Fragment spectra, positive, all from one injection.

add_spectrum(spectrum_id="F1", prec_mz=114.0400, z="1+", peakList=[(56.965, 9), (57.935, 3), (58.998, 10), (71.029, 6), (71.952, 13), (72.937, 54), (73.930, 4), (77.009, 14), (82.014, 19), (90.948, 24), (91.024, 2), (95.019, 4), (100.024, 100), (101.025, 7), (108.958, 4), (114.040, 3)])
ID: Probably not a sample metabolite as such: magnesium adduct ion, MgC3H8NO2+. Observed at 18 s.

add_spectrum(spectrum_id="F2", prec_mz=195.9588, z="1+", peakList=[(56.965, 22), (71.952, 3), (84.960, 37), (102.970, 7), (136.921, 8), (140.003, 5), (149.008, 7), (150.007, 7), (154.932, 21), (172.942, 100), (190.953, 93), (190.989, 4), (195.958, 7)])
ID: Reads as inorganic or metal-containing ion. Observed at 18 s.

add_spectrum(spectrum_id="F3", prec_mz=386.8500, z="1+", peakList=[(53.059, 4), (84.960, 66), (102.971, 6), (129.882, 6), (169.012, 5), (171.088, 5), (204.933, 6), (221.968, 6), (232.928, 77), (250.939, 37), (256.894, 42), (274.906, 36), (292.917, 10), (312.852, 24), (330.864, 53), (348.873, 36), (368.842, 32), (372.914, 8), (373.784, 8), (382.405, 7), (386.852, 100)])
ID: Reads as inorganic or metal-containing ion. Observed at 19 s.

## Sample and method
Source given for the study: C57BL/6N
Instrument: Q Exactive
Study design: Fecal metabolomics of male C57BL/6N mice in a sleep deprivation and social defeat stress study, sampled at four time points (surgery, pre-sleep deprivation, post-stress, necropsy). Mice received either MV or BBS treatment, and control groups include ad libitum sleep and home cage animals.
Sample: time: necropsy; latitude and longitude as deposited: 42.06 N, 87.67 W; extract: methanol-water (1:1); method: C18 reverse phase, positive mode, Q Exactive; material: drinking water
Title: ONR Primary - Stool
